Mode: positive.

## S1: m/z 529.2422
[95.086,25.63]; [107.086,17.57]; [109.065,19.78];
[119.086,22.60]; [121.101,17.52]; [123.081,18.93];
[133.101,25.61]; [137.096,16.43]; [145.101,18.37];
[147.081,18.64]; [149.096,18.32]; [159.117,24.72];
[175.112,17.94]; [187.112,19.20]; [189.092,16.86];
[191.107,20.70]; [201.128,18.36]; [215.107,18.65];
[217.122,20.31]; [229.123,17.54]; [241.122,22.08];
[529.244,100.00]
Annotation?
Best ion formula, uncertain: C29H37O9+. RT = 442 s.
Annotated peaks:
529.244 = C29H37O9+ precursor
241.122 = C16H17O2+
229.123 = C15H17O2+
217.122 = C14H17O2+
215.107 = C14H15O2+
201.128 = C14H17O+
191.107 = C12H15O2+
189.092 = C12H13O2+
187.112 = C13H15O+
175.112 = C12H15O+
159.117 = C12H15+
149.096 = C10H13O+
147.081 = C10H11O+
137.096 = C9H13O+
123.081 = C8H11O+
121.101 = C9H13+
119.086 = C9H11+
109.065 = C7H9O+
107.086 = C8H11+
95.086 = C7H11+

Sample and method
Source given for the study: environmental samples
MS platform: Q Exactive
Study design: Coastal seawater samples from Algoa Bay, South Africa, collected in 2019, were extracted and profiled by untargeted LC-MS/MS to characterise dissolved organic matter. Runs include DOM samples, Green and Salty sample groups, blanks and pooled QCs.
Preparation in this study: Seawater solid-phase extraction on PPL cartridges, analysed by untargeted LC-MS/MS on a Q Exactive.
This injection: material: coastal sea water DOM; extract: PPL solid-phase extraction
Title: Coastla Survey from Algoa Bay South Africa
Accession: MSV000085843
